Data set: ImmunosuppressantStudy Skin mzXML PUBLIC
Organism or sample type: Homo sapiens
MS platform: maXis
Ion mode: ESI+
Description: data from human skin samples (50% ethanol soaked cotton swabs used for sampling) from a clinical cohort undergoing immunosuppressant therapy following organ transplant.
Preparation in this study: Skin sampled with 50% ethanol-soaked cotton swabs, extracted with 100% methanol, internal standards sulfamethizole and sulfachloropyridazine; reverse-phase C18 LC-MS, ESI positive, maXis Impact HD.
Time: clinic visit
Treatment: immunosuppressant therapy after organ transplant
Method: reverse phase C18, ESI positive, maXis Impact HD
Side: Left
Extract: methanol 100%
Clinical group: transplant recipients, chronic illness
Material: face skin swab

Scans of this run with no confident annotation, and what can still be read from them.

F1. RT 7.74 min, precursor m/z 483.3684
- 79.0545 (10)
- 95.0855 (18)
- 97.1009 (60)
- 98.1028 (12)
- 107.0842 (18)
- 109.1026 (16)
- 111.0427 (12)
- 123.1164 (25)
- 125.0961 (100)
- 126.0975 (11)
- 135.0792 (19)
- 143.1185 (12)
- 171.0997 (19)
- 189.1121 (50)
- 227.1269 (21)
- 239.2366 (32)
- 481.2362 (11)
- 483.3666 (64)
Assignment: Tentative composition C28H51O6+. May be an in-source fragment. Confidence 0.71.

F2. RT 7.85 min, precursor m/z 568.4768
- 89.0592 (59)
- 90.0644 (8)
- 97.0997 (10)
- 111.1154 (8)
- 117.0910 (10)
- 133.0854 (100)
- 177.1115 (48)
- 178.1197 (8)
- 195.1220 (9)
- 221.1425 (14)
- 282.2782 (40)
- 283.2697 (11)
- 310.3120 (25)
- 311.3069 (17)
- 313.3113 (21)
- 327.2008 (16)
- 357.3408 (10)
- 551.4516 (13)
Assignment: Neutral losses: NH3 to 551.4516. Fragment formulas: 310.3120 C20H40NO+, 282.2782 C18H36NO+. Tentative composition C30H66NO8+. Confidence 0.58.

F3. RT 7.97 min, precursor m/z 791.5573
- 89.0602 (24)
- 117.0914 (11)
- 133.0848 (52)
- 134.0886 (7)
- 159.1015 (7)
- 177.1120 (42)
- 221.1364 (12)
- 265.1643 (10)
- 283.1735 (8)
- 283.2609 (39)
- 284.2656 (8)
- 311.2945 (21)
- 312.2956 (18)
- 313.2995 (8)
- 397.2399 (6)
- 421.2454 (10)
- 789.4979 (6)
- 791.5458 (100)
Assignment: Fragments with one fitting formula: 117.0914 C6H13O2+, 89.0602 C4H9O2+. Often a marker: 89.0602 (polyethylene glycol unit); isomers are possible.
